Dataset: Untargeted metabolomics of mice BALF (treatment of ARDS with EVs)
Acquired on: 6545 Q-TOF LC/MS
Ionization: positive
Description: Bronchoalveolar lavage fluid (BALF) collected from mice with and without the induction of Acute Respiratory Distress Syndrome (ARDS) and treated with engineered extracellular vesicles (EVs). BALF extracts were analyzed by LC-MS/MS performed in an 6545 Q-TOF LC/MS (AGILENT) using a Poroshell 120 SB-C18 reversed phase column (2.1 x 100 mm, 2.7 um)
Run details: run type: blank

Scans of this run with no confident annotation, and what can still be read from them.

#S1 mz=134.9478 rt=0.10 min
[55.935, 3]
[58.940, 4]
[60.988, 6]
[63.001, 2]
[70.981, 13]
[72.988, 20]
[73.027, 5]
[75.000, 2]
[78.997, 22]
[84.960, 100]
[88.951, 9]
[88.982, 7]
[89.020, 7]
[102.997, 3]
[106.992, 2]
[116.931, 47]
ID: Reads as inorganic or metal-containing ion.

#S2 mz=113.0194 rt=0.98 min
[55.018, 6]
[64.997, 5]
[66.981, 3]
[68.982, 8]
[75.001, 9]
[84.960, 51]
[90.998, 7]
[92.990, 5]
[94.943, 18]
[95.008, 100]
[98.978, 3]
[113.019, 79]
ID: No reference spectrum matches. No confident formula. Neutral losses: H2O to 95.008.

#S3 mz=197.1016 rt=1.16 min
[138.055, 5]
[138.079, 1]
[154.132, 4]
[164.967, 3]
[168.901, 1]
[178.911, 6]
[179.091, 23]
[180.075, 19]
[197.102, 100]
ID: Likely Arginine, NC(N)=NCCCC(N)C(=O)O (C6H14N4O2, [M+Na]+). Likely class: Carboxylic acids and derivatives. This ion alone may not settle the call.
Fragment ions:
179.091 C6H12N4NaO+ (loss of H2O)
180.075 C6H11N3NaO2+ (loss of NH3)
197.102 C6H14N4NaO2+ precursor

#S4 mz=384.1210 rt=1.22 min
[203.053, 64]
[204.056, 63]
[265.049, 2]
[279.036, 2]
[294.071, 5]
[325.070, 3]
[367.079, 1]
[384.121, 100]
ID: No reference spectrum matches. Tentative formulas, best first: C19H18N3O6+ 0.69. Top candidate: [M+H]+ of C19H17N3O6. Assuming C19H18N3O6+: fragments: 325.070 C18H13O6+, 294.071 C12H12N3O6+. Neutral losses: C6H12O6 to 204.056.

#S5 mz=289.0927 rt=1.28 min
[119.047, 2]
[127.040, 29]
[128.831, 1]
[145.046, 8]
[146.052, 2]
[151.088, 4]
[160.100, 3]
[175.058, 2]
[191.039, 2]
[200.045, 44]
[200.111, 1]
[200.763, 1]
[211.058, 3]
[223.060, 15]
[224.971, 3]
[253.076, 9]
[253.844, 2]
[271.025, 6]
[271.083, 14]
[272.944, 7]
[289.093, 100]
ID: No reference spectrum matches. Tentative formulas, best first: C13H13N4O4+ 0.10. Neutral losses: H2O to 271.083, C6H10O5 to 127.040.

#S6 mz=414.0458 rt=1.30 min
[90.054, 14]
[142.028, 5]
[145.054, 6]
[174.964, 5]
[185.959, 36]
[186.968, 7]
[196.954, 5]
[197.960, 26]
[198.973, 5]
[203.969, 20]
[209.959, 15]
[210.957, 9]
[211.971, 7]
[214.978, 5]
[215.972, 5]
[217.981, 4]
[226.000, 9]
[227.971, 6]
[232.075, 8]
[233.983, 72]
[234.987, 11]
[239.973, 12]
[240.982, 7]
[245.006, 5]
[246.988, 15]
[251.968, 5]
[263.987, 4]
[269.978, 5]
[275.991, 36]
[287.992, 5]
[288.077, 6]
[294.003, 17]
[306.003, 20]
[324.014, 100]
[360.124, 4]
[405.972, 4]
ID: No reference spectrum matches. No confident formula. Neutral losses: C6H12O6 to 233.983.

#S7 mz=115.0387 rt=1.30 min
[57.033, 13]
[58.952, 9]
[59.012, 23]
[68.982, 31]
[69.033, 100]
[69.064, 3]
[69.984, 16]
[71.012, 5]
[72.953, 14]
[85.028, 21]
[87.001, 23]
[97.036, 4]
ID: Likely formula C5H6O3 ([M+H]+, ion C5H7O3+).
Fragment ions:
57.033 C3H5O+ (loss of C2H2O2)
59.012 C2H3O2+ (loss of C3H4O)
69.033 C4H5O+ (loss of CH2O2)
71.012 C3H3O2+ (loss of C2H4O)
85.028 C4H5O2+ (loss of CH2O)

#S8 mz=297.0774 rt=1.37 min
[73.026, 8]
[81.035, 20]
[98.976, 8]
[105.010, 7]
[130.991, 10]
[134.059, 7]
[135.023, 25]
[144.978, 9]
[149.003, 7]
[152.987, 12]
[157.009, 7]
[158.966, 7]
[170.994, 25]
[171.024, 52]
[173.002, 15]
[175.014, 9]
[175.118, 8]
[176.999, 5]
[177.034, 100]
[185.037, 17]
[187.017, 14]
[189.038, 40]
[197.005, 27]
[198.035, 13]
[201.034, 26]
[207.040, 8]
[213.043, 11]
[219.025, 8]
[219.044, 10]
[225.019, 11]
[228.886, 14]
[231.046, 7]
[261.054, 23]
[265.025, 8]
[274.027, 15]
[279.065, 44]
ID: Ion formula probably C17H13O5+.
Fragment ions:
81.035 C5H5O+
261.054 C17H9O3+ (loss of 2 H2O)
279.065 C17H11O4+ (loss of H2O)

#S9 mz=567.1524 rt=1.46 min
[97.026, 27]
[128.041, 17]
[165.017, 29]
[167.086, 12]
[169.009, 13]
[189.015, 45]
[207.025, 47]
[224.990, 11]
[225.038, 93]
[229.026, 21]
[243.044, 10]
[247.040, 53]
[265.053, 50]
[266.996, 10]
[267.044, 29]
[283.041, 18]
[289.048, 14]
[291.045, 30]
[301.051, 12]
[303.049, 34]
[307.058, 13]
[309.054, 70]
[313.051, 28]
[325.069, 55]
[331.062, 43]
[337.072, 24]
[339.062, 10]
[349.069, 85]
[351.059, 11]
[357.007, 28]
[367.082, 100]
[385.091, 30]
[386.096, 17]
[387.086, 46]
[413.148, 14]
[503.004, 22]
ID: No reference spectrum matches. No confident formula. Neutral losses: C6H12O6 to 387.086, C12H20O10 to 243.044.

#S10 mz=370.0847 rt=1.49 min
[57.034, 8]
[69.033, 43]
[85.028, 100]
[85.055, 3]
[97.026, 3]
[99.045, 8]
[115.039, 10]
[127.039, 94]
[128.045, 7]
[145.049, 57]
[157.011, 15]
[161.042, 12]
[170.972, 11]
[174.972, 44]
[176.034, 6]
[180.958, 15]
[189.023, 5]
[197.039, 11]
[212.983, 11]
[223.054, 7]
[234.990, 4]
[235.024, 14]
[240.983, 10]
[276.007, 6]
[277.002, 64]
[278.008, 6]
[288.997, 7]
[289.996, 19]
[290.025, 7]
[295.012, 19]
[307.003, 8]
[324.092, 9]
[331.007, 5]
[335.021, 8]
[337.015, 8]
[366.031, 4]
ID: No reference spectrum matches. No confident formula.

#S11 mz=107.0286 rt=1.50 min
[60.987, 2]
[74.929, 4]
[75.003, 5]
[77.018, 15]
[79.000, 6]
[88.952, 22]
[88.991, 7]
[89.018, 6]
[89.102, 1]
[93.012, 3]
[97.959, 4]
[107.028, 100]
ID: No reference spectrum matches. No confident formula. Neutral losses: H2O to 89.018, CH2O to 77.018, CH4O to 75.003.

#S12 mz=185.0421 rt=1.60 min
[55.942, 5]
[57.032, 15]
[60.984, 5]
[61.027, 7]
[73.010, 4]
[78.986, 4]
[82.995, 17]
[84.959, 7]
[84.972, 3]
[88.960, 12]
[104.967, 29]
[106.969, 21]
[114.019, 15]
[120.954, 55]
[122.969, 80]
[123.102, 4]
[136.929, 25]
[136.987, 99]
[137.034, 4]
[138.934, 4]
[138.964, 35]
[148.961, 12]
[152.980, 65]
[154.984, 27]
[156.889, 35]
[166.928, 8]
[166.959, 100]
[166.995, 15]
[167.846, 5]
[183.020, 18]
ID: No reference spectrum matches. No confident formula.

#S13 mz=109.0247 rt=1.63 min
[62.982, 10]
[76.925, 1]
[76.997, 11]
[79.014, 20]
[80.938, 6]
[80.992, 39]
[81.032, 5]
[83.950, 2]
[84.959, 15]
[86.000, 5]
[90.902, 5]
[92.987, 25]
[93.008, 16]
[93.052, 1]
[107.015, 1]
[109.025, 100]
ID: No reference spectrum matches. No confident formula. Neutral losses: CH2O to 79.014, CH4O to 76.997, C2H6O to 62.982.

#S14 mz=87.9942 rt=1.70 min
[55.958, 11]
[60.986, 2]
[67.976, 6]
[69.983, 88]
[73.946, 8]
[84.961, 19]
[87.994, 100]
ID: Reads as inorganic or metal-containing ion.

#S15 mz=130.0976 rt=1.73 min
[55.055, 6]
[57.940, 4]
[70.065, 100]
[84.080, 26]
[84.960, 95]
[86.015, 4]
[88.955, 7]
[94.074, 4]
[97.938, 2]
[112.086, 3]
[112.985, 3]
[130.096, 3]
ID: Ion formula probably C5H12N3O+.

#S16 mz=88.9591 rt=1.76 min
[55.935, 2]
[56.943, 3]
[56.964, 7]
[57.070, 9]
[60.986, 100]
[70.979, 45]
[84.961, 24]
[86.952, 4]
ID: Reads as inorganic or metal-containing ion.
